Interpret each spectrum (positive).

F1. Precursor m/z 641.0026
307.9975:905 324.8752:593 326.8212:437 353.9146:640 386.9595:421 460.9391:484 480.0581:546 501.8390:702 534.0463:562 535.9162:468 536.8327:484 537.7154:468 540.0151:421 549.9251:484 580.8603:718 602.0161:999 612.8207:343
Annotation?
Reads as inorganic or metal-containing ion. Retention time: 60 s.

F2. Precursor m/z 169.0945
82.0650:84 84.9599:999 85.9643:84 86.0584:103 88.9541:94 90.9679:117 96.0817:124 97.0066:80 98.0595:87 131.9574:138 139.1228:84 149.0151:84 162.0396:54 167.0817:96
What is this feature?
By mass alone: 96.0817 C6H10N+. Formula: undetermined. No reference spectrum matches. Retention time: 64 s.

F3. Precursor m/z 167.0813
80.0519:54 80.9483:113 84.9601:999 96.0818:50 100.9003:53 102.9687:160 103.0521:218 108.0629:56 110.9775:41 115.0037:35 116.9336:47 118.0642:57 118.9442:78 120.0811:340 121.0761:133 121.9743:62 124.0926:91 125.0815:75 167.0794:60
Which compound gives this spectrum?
Losses from the precursor: CH2O2 to 121.0761. By mass alone: 125.0815 C5H9N4+, 121.0761 C7H9N2+, 120.0811 C8H10N+, 118.0642 C8H8N+. Formula: undetermined. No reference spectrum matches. Retention time: 73 s.

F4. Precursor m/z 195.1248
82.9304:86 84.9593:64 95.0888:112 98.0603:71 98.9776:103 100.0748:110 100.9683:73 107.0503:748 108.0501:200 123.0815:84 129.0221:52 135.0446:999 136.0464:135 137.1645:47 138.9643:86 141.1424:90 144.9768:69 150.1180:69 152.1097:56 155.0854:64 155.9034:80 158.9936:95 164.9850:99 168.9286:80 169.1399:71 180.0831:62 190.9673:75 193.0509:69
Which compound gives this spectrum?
By mass alone: 98.0603 C5H8NO+. Formula: undetermined. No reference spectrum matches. Retention time: 92 s.

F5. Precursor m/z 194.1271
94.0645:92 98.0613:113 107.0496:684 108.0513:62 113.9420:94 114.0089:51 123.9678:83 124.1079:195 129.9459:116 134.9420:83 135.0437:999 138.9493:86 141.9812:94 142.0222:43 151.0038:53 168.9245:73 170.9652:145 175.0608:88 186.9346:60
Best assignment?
By mass alone: 94.0645 C6H8N+. Formula: undetermined. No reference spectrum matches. Retention time: 94 s.

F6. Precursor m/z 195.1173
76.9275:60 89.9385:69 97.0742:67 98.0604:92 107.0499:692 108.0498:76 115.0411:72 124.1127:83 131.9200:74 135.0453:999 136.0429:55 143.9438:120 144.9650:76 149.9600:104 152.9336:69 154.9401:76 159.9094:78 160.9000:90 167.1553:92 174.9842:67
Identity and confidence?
Formula: undetermined. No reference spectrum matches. Retention time: 113 s.

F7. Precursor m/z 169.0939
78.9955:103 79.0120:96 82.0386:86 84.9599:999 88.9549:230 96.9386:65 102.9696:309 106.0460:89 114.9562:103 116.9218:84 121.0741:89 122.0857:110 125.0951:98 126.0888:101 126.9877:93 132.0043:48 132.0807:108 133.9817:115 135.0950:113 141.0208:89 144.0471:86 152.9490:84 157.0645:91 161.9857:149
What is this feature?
Losses from the precursor: HNCO to 126.0888. Formula: undetermined. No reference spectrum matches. Retention time: 155 s.

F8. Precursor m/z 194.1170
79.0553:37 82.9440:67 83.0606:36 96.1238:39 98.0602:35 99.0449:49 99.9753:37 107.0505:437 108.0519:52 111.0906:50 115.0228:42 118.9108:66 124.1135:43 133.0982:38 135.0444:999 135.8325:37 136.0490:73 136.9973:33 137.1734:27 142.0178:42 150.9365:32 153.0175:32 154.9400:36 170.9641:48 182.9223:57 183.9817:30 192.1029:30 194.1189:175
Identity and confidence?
Losses from the precursor: C3H9N to 135.0444. Composition C11H16NO2+; not identified further. This scan alone may not settle the call. Retention time: 173 s.

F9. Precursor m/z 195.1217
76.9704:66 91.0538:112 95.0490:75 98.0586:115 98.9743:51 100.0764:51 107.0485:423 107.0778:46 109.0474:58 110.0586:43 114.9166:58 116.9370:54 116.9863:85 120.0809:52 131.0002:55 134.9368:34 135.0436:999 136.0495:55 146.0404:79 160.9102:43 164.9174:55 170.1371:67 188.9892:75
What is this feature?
By mass alone: 100.0764 C5H10NO+, 91.0538 C7H7+. Formula: undetermined. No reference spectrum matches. Retention time: 178 s.

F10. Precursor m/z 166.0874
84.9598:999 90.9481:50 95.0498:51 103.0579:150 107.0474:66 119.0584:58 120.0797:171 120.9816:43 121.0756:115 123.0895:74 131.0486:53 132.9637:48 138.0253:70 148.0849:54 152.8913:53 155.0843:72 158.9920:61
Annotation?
Best ion formula, uncertain: C9H12NO2+. This scan alone may not settle the call. Some main peaks are unassigned, so the spectrum may be mixed. Retention time: 187 s.

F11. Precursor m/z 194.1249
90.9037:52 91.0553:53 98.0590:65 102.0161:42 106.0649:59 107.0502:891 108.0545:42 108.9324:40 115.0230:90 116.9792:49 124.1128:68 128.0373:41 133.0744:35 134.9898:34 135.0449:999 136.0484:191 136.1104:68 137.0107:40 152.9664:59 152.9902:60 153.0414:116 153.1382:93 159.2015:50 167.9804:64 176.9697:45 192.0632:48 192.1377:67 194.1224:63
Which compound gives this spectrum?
Best ion formula, uncertain: C12H17O2+. What was isolated is the M+1 isotope of that ion. Retention time: 212 s.

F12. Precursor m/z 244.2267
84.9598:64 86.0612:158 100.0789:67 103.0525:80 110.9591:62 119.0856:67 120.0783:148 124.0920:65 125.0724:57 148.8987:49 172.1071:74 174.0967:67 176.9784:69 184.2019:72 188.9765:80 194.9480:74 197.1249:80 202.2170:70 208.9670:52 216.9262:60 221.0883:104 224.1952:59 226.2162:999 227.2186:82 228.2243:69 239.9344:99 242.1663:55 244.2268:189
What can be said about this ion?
Losses from the precursor: H2O to 226.2162. Assigned ions: 226.2162 C14H28NO+, 202.2170 C12H28NO+, 119.0856 C9H11+. C14H30NO2+; most likely C14H29NO2 as [M+H]+. No structure assigned. Retention time: 225 s.

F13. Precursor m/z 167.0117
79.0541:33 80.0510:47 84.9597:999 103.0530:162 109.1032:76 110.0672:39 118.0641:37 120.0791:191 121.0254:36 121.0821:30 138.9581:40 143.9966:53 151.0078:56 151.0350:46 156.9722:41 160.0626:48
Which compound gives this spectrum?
Reads as inorganic or metal-containing ion. Retention time: 250 s.

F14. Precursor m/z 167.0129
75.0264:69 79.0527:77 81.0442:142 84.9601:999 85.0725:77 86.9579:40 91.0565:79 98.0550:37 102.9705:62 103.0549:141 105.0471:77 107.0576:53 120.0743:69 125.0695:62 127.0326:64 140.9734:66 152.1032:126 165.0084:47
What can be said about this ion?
Reads as inorganic or metal-containing ion. This scan alone may not settle the call. Retention time: 274 s.

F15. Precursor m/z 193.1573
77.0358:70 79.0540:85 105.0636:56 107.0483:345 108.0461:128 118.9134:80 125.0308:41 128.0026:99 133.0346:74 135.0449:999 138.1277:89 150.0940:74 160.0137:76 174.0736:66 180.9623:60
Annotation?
By mass alone: 138.1277 C9H16N+, 79.0540 C6H7+. Formula: undetermined. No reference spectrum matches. Retention time: 274 s.

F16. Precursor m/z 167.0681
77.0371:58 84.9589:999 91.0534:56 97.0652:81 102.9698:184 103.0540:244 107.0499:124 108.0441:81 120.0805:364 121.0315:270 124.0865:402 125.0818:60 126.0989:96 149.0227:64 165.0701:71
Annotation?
By mass alone: 103.0540 C8H7+, 97.0652 C6H9O+, 91.0534 C7H7+. Formula: undetermined. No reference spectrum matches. Retention time: 330 s.

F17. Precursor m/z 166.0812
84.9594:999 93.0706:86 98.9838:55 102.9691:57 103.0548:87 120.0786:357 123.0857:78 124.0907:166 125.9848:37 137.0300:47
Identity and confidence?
By mass alone: 93.0706 C7H9+. Formula: undetermined. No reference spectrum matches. Retention time: 339 s.

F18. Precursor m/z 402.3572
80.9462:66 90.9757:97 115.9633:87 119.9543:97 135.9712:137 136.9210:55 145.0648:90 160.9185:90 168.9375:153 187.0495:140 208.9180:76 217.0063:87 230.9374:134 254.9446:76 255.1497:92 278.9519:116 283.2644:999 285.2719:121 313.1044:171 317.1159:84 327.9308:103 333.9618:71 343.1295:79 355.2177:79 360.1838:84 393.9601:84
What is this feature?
Best ion formula, uncertain: C23H48NO4+. Some main peaks are unassigned, so the spectrum may be mixed. Retention time: 362 s.

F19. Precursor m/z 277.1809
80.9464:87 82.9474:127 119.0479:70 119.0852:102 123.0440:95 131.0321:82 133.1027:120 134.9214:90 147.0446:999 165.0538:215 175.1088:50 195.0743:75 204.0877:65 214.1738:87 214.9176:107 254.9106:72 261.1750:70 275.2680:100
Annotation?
Composition C17H25O3+; not identified further. This scan alone may not settle the call. Retention time: 363 s.
Possible structures for C17H24O3 [M+H]+ (probability): 3-(4-octoxyphenyl)prop-2-enoic acid, CCCCCCCCOc1ccc(C=CC(=O)O)cc1, p=0.08; octyl (E)-3-(4-hydroxyphenyl)prop-2-enoate, CCCCCCCCOC(=O)C=Cc1ccc(O)cc1, p=0.03; something else, p=0.89

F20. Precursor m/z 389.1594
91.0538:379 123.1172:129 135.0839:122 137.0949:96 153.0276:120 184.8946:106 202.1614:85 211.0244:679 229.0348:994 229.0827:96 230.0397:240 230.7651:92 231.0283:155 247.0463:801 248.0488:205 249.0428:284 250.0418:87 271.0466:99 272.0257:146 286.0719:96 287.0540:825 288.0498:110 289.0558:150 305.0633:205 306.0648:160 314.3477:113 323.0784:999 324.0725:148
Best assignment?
By mass alone: 123.1172 C9H15+, 91.0538 C7H7+. Formula: undetermined. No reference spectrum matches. Retention time: 381 s.

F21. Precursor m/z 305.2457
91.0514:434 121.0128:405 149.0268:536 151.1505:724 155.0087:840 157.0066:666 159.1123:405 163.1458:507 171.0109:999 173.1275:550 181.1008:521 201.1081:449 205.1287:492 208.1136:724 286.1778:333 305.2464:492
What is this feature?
Best ion formula, uncertain: C18H34NaO2+. This ion alone may not settle the call. Retention time: 407 s.

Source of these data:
Mass spectrometer: maXis
Study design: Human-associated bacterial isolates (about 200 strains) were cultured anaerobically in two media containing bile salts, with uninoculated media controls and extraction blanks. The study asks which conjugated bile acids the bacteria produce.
Run type: blank
Method: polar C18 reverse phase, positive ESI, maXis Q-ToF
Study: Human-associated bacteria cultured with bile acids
